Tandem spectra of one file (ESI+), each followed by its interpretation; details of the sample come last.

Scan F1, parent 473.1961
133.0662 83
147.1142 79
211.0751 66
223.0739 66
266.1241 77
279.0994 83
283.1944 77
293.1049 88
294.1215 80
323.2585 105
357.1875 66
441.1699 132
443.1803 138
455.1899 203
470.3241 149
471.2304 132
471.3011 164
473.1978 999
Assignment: Best ion formula, uncertain: C24H34NaO6S+. Retention 288 s.

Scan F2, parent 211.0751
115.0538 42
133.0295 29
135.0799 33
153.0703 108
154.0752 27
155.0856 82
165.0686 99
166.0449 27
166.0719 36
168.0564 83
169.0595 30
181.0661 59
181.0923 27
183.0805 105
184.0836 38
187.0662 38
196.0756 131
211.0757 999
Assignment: Best ion formula, uncertain: C14H11O2+. Retention 264 s.

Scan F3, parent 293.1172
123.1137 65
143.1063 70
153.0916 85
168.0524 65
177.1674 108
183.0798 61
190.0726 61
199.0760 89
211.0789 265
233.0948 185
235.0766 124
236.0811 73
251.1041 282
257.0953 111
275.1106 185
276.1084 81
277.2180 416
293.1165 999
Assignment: Best ion formula, uncertain: C19H17O3+. Retention 270 s.

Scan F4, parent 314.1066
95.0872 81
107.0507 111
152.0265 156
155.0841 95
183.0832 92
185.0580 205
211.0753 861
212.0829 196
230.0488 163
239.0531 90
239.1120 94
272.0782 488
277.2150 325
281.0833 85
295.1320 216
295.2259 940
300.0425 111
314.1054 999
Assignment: Unassigned. Retention 264 s.

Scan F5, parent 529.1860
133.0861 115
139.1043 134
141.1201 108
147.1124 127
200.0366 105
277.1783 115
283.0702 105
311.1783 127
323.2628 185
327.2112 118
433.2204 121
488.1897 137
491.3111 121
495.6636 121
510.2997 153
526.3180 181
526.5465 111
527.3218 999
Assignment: By mass alone: 147.1124 C6H15N2O2+, 133.0861 C6H13O3+. Retention 294 s.

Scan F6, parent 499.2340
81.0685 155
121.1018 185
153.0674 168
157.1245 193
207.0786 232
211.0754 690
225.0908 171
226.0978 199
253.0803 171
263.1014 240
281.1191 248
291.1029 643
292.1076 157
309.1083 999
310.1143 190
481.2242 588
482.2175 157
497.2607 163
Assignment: Precursor loses H2O to 481.2242. Retention 271 s.

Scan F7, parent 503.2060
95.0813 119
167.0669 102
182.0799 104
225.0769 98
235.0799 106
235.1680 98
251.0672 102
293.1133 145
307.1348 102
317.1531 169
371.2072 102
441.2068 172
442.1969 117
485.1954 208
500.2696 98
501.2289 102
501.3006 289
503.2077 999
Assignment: Precursor loses H2O to 485.1954. Retention 285 s.

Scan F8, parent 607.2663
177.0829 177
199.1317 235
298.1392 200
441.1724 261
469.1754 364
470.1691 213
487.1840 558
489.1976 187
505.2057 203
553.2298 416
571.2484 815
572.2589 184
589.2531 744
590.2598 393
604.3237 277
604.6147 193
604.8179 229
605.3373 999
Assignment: Precursor loses H2O to 589.2531. Retention 286 s.
